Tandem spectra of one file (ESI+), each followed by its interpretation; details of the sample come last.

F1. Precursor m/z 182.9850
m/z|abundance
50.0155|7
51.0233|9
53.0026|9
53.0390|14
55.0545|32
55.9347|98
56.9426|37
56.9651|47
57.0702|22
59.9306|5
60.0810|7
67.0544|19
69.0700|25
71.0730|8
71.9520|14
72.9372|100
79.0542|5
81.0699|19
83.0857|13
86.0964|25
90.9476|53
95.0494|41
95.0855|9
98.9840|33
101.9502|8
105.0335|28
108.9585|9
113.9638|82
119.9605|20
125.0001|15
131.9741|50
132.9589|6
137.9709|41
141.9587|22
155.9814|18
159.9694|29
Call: Likely inorganic or metal-containing ion. Eluted at 11.8 min.

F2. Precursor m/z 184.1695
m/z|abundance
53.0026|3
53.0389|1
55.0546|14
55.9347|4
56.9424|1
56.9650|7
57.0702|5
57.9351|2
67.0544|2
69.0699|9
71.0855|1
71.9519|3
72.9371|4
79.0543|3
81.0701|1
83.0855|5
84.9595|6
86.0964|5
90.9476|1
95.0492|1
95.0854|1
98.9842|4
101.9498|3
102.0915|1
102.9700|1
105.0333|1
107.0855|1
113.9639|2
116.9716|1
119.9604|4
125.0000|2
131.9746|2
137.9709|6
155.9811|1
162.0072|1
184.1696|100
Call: Composition C11H22NO+; not identified further. Eluted at 11.8 min.

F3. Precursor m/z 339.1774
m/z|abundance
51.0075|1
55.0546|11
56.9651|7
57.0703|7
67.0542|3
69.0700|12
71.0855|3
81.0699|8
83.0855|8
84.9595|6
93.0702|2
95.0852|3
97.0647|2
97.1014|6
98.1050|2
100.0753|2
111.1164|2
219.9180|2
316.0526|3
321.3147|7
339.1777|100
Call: Best ion formula, uncertain: C16H28NaO6+. This spectrum alone may not be enough to confirm it. Eluted at 11.8 min.
Annotated peaks: 51.0075 H3O3+ | 55.0546 C4H7+ | 57.0703 C4H9+ | 67.0542 C5H7+ | 69.0700 C5H9+ | 71.0855 C5H11+ | 81.0699 C6H9+ | 83.0855 C6H11+ | 93.0702 C7H9+ | 95.0852 C7H11+ | 97.0647 C6H9O+ | 97.1014 C7H13+ | 111.1164 C8H15+ | 339.1777 C16H28NaO6+ precursor

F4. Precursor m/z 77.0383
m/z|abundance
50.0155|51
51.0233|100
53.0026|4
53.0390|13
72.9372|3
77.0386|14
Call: Best ion formula, uncertain: C6H5+. Eluted at 11.8 min.
Annotated peaks: 50.0155 C4H2+• | 51.0233 C4H3+ (C2H2 lost) | 77.0386 C6H5+ precursor

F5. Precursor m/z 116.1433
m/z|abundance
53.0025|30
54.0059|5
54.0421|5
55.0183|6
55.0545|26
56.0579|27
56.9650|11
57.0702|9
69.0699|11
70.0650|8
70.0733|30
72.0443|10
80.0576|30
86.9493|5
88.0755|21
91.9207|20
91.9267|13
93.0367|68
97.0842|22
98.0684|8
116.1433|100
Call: Mass differences fit C3H9N to 57.0702. Fragments with one fitting formula: 57.0702 C4H9+. Eluted at 11.8 min.

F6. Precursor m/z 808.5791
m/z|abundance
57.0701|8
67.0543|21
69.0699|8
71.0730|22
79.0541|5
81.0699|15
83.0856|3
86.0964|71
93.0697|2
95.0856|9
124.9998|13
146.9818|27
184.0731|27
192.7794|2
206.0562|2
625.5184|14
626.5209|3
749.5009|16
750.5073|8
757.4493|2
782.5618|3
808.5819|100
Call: C44H84NNaO8P+; most likely C44H84NO8P as [M+Na]+. No structure assigned. Eluted at 11.8 min.
Annotated peaks: 57.0701 C4H9+ | 67.0543 C5H7+ | 69.0699 C5H9+ | 79.0541 C6H7+ | 81.0699 C6H9+ | 86.0964 C5H12N+ | 95.0856 C7H11+ | 146.9818 C2H5NaO4P+ | 750.5073 C40H74NNaO8P+ (C4H10 lost) | 808.5819 C44H84NNaO8P+ precursor

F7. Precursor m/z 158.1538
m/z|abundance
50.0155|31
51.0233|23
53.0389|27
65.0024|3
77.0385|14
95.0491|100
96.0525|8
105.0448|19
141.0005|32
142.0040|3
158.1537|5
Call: No confident match or formula. Eluted at 11.8 min.

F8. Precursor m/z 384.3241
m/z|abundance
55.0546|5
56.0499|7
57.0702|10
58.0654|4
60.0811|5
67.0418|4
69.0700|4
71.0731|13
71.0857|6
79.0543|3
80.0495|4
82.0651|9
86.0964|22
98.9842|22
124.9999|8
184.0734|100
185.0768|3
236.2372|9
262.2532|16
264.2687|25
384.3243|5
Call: Fragments with one fitting formula: 86.0964 C5H12N+, 82.0651 C5H8N+, 71.0857 C5H11+, 57.0702 C4H9+, 56.0499 C3H6N+, 55.0546 C4H7+. Eluted at 11.9 min.

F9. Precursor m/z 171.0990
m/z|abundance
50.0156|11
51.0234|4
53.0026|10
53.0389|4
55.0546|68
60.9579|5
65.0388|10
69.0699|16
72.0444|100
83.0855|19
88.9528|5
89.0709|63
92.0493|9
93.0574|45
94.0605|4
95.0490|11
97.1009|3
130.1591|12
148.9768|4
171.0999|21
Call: Best ion formula, uncertain: C12H12N+. The selected precursor is its M+1 isotope peak. Eluted at 11.9 min.

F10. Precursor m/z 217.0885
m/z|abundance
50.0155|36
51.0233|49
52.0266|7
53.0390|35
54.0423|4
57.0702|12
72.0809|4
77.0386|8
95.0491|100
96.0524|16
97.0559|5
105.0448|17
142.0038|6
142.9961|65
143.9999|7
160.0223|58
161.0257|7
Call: Fragments with one fitting formula: 57.0702 C4H9+, 53.0390 C4H5+, 51.0233 C4H3+. Eluted at 11.9 min.

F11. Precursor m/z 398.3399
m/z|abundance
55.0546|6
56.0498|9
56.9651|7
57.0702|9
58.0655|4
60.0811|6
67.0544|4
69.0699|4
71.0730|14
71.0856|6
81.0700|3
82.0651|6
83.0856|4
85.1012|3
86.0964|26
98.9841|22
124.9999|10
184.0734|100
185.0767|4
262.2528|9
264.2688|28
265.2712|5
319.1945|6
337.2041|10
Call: Fragments with one fitting formula: 86.0964 C5H12N+, 82.0651 C5H8N+, 71.0856 C5H11+, 60.0811 C3H10N+, 57.0702 C4H9+, 56.0498 C3H6N+, 55.0546 C4H7+. Eluted at 11.9 min.

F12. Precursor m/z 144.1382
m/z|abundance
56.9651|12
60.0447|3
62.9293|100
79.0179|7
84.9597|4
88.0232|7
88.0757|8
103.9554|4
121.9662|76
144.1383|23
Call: Composition C8H18NO+; not identified further. Much of the strong signal is not assigned to this ion. Eluted at 11.9 min.

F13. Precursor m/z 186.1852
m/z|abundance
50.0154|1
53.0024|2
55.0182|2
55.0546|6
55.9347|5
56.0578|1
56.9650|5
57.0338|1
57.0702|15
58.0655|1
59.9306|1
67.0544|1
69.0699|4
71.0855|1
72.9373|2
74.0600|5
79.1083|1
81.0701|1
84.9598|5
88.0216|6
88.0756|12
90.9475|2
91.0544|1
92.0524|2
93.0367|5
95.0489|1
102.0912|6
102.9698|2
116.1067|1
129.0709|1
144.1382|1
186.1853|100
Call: C11H24NO+; most likely C11H23NO as [M+H]+. No structure assigned. Eluted at 11.9 min.
Candidates for C11H23NO [M+H]+, with the chance of each: undecanamide, CCCCCCCCCCC(N)=O 0.27 | none of these 0.73
Annotated peaks: 55.0182 C3H3O+ (C8H21N lost) | 55.0546 C4H7+ (C7H17NO lost) | 57.0338 C3H5O+ (C8H19N lost) | 57.0702 C4H9+ (C7H15NO lost) | 58.0655 C3H8N+ (C8H16O lost) | 67.0544 C5H7+ (C6H17NO lost) | 69.0699 C5H9+ (C6H15NO lost) | 71.0855 C5H11+ (C6H13NO lost) | 74.0600 C3H8NO+ (C8H16 lost) | 81.0701 C6H9+ (C5H15NO lost) | 88.0756 C4H10NO+ (C7H14 lost) | 102.0912 C5H12NO+ (C6H12 lost) | 116.1067 C6H14NO+ (C5H10 lost) | 144.1382 C8H18NO+ (C3H6 lost) | 186.1853 C11H24NO+ precursor

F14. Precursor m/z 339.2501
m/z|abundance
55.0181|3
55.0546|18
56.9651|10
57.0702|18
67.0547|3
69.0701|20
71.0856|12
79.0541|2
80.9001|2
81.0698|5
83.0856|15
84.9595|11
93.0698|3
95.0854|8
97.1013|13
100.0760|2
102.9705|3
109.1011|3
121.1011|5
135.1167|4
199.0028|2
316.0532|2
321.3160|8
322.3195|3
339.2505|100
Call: Best ion formula, uncertain: C18H36NaO4+. Eluted at 11.9 min.
Annotated peaks: 55.0181 C3H3O+ | 55.0546 C4H7+ | 57.0702 C4H9+ | 67.0547 C5H7+ | 69.0701 C5H9+ | 71.0856 C5H11+ | 79.0541 C6H7+ | 81.0698 C6H9+ | 83.0856 C6H11+ | 93.0698 C7H9+ | 95.0854 C7H11+ | 97.1013 C7H13+ | 109.1011 C8H13+ | 121.1011 C9H13+ | 135.1167 C10H15+ | 339.2505 C18H36NaO4+ precursor

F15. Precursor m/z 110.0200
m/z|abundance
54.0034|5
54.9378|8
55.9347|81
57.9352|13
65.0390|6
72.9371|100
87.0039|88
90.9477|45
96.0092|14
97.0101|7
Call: Likely inorganic or metal-containing ion. Eluted at 11.9 min.

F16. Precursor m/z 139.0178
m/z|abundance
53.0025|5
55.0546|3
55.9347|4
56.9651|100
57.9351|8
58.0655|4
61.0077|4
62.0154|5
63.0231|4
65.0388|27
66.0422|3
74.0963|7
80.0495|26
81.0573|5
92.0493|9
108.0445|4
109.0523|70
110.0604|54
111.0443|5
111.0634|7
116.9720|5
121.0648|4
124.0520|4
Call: Fragments with one fitting formula: 92.0493 C6H6N+, 65.0388 C5H5+. Eluted at 11.9 min.

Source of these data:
Organism or sample type: Homo sapiens
Mass spectrometer: Q Exactive
Study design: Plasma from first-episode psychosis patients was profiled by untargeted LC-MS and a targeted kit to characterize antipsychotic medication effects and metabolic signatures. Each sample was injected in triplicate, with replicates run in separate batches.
Method: 10 uL injection
Material: plasma
Clinical group: first episode psychosis
Dataset: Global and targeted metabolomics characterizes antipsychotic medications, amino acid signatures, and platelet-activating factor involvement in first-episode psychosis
